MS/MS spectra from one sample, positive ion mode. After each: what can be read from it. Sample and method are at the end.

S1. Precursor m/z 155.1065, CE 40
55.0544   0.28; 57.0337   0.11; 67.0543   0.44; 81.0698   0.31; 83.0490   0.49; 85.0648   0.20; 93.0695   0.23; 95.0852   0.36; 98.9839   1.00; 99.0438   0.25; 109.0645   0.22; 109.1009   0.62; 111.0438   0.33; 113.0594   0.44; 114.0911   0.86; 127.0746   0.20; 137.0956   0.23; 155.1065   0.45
C9H15O2+; most likely C9H14O2 as [M+H]+. No structure assigned. Confidence 0.89. The spectrum may be mixed. tR 25.0 min.
Peak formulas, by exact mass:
55.0544: C4H7+
57.0337: C3H5O+
67.0543: C5H7+
81.0698: C6H9+
83.0490: C5H7O+
85.0648: C5H9O+
93.0695: C7H9+
95.0852: C7H11+
99.0438: C5H7O2+
109.0645: C7H9O+
109.1009: C8H13+
111.0438: C6H7O2+
113.0594: C6H9O2+
127.0746: C7H11O2+
137.0956: C9H13O+
155.1065: precursor

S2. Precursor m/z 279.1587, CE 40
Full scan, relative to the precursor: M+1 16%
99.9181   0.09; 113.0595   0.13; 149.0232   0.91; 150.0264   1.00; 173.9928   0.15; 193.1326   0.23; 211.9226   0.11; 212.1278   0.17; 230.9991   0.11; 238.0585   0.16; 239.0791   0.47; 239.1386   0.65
The ion is C16H23O4+. Much of the strong signal is not assigned to this ion. tR 25.0 min.

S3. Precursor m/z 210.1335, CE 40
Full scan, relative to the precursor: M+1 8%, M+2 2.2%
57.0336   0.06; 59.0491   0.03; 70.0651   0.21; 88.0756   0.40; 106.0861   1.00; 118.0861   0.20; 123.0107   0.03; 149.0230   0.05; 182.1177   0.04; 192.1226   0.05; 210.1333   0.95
Likely bis-tris, OCCN(CCO)C(CO)(CO)CO or a close isomer (C8H19NO5, [M+H]+). Class: Organonitrogen compounds. Confidence 0.81. tR 25.0 min.
Peak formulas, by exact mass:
57.0336: C3H5O+
70.0651: C4H8N+
88.0756: C4H10NO+
106.0861: C4H12NO2+
118.0861: C5H12NO2+
192.1226: C8H18NO4+
210.1333: precursor
Possible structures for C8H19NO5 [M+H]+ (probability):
bis-tris, OCCN(CCO)C(CO)(CO)CO: 44%
something else: 56%

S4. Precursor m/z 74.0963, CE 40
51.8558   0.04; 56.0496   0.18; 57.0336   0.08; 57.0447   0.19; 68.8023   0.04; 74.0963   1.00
Ion formula probably C4H12N+. The spectrum may be mixed. tR 25.0 min.

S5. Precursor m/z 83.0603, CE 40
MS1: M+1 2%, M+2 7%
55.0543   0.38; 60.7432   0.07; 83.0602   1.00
The ion is C4H7N2+. A better scan would help confirm this. tR 25.0 min.

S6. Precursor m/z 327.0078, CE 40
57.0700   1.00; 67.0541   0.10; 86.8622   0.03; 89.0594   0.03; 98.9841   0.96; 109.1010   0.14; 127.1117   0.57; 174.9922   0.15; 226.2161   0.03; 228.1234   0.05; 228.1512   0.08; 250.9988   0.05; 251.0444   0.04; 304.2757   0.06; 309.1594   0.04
Ion formula probably C9H19Cl3O4P+. Confidence 0.62. The spectrum may be mixed. tR 25.0 min.
Peak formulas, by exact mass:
57.0700: C4H9+
67.0541: C5H7+
109.1010: C8H13+
127.1117: C8H15O+

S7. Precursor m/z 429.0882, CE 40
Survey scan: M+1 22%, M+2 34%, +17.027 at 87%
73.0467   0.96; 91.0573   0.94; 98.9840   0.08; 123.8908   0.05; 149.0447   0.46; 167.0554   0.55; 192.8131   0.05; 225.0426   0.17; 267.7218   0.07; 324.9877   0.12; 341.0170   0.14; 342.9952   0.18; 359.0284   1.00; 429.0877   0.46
Likely siloxane background ion. Confidence 0.95. tR 25.0 min.

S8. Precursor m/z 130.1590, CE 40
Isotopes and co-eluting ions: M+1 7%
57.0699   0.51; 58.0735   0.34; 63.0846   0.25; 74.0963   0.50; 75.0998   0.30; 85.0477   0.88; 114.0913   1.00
The ion is C8H20N+. Much of the strong signal is not assigned to this ion. tR 25.0 min.

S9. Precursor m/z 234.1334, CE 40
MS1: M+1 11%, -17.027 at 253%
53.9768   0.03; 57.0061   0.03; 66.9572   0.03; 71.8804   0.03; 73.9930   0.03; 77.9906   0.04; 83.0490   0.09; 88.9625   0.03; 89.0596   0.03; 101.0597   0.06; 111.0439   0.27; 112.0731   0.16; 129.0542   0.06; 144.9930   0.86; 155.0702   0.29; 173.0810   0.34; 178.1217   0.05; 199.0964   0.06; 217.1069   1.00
Likely Lactone G (AA-DEG), O=C1CCCCC(=O)OCCOCCO1 or a close isomer (C10H16O5, [M+NH4]+). Confidence 0.76. tR 25.0 min.
Peak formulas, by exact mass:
83.0490: C5H7O+
101.0597: C5H9O2+
111.0439: C6H7O2+
129.0542: C6H9O3+
155.0702: C8H11O3+
173.0810: C8H13O4+
199.0964: C10H15O4+
217.1069: C10H17O5+
Possible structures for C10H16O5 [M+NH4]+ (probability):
Lactone G (AA-DEG), O=C1CCCCC(=O)OCCOCCO1: 39%
9,10-dimethyl-1,4,7-trioxacycloundecane-8,11-dione, CC1C(=O)OCCOCCOC(=O)C1C: 3%
something else: 58%

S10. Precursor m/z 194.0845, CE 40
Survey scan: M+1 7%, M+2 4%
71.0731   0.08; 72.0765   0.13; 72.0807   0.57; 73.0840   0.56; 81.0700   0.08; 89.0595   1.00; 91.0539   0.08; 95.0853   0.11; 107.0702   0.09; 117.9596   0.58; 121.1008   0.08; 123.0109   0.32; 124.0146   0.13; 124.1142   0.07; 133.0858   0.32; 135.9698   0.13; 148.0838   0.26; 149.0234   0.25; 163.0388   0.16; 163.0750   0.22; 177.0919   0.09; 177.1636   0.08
Ion formula probably C7H16NO3S+. Much of the strong signal is not assigned to this ion. tR 25.1 min.

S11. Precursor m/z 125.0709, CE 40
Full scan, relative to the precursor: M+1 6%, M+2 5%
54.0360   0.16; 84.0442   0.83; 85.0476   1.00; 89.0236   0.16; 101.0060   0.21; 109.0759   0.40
The ion is C6H9N2O+. Much of the strong signal is not assigned to this ion. tR 25.1 min.

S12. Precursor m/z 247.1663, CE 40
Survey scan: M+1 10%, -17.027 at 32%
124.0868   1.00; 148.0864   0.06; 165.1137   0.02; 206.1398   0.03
Ion formula probably C12H19N6+. Confidence 0.74. tR 25.1 min.
Peak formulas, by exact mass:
124.0868: C6H10N3+
148.0864: C8H10N3+

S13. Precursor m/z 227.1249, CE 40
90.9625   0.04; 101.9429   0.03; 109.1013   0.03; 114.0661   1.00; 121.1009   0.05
The ion at 114.0661 would be the monomer if this is a proton-bound dimer. Low-mass fragments fit 114.0661 C4H8N3O+. Formula candidates: C8H15N6O2+, score 0.31. tR 25.1 min.

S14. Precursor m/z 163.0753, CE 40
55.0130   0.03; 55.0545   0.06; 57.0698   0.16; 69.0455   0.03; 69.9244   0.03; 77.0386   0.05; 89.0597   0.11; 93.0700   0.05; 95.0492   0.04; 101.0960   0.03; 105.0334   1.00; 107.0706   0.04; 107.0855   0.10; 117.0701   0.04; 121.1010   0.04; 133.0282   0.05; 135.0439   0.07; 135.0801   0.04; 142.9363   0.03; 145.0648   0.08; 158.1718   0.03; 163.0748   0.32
[M+H]+ of C10H10O2, probably Allyl benzoate, C=CCOC(=O)c1ccccc1. Class: Benzene and substituted derivatives. Confidence 0.74. The spectrum may be mixed. tR 25.1 min.
Peak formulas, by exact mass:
55.0545: C4H7+
77.0386: C6H5+ phenyl
93.0700: C7H9+
105.0334: C7H5O+ benzoyl
107.0855: C8H11+
133.0282: C8H5O2+
135.0439: C8H7O2+
135.0801: C9H11O+
145.0648: C10H9O+
163.0748: precursor
Possible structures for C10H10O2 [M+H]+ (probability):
Allyl benzoate, C=CCOC(=O)c1ccccc1: 74%
Benzoylacetone, CC(=O)CC(=O)c1ccccc1: 4%
something else: 22%

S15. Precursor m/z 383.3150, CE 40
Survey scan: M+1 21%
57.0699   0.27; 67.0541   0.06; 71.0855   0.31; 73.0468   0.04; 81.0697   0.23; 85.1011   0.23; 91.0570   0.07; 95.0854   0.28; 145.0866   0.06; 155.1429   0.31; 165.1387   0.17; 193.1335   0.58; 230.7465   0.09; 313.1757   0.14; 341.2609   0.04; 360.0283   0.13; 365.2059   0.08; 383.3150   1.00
Ion formula probably C23H43O4+. Confidence 0.50. tR 25.1 min.
Peak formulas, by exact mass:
57.0699: C4H9+
67.0541: C5H7+
71.0855: C5H11+
81.0697: C6H9+
85.1011: C6H13+
95.0854: C7H11+
145.0866: C7H13O3+
155.1429: C10H19O+
383.3150: precursor

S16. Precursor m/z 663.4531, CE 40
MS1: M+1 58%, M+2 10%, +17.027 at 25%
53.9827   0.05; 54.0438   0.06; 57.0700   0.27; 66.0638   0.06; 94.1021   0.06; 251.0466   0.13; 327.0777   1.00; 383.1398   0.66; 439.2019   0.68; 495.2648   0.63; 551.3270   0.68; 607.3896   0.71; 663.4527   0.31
Precursor loses C4H8 to 607.3896. Formula candidates: C42H64O4P+, score 0.76. The first would be C42H63O4P as [M+H]+. Assuming C42H64O4P+: fragment formulas: 607.3896 C38H56O4P+, 551.3270 C34H48O4P+, 495.2648 C30H40O4P+, 439.2019 C26H32O4P+, 383.1398 C22H24O4P+, 327.0777 C18H16O4P+, 251.0466 C12H12O4P+, 57.0700 C4H9+. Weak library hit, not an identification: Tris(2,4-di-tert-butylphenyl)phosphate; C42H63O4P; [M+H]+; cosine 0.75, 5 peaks. tR 25.1 min.

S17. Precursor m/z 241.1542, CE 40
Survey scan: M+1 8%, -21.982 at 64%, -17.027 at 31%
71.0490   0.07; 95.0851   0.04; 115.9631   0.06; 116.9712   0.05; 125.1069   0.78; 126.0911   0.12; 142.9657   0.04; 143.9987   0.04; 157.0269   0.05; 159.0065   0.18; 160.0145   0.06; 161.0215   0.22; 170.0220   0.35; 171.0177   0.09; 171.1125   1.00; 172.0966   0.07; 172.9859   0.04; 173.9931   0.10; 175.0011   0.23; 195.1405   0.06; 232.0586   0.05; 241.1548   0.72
Ion formula probably C12H21N2O3+. Confidence 0.59. tR 25.1 min.
Peak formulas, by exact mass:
71.0490: C4H7O+
125.1069: C7H13N2+
126.0911: C7H12NO+
171.1125: C8H15N2O2+
172.0966: C8H14NO3+
241.1548: precursor

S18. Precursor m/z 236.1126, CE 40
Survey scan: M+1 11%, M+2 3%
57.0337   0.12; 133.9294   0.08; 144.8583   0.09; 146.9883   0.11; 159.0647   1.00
Likely triacetin, CC(=O)OCC(COC(C)=O)OC(C)=O or a close isomer (C9H14O6, [M+NH4]+). Confidence 0.80. tR 25.1 min.
Peak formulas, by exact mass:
57.0337: C3H5O+
159.0647: C7H11O4+
Possible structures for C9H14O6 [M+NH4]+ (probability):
triacetin, CC(=O)OCC(COC(C)=O)OC(C)=O: 48%
something else: 52%

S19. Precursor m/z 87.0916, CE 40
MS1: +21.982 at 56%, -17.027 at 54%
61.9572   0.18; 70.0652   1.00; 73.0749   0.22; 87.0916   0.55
C4H11N2+; most likely C4H10N2 as [M+H]+. No structure assigned. Class: Organonitrogen compounds. Confidence 0.74. tR 25.2 min.
Peak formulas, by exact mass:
70.0652: C4H8N+
87.0916: precursor
Possible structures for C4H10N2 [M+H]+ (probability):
2-methylcyclopropane-1,1-diamine, CC1CC1(N)N: 8%
3-iminobutan-2-amine, CC(=N)C(C)N: 5%
but-3-ene-2,2-diamine, C=CC(C)(N)N: 5%
something else: 82%

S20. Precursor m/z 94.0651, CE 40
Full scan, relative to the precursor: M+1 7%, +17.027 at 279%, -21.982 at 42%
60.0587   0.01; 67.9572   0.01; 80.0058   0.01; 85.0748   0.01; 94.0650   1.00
Ion formula probably C6H8N+. tR 25.2 min.

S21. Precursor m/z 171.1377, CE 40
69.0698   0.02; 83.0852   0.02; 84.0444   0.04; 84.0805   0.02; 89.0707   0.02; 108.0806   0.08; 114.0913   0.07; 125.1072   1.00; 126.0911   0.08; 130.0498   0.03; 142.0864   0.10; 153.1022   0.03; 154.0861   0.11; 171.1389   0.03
Ion formula probably C10H19O2+. The spectrum may be mixed. tR 25.2 min.

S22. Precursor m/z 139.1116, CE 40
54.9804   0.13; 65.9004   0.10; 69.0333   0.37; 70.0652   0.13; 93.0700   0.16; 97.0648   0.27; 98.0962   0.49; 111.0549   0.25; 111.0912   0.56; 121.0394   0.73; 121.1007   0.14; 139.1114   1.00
Precursor loses C3H6 to 97.0648. Low-mass fragments fit 121.1007 C9H13+, 111.0912 C6H11N2+, 98.0962 C6H12N+, 97.0648 C6H9O+, 93.0700 C7H9+, 70.0652 C4H8N+, 69.0333 C4H5O+. Commonly read as 70.0652 (proline immonium), though other structures fit. The spectrum may be mixed. tR 25.2 min.

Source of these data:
Instrument: Thermo Q Exactive HF-X Orbitrap
Sample: run type: pooled QC; method: data-dependent MS/MS, positive mode; material: Brain; chromatography: HILIC; SeQuant ZIC- pHILIC (150 x 2.1mm,5um)
Data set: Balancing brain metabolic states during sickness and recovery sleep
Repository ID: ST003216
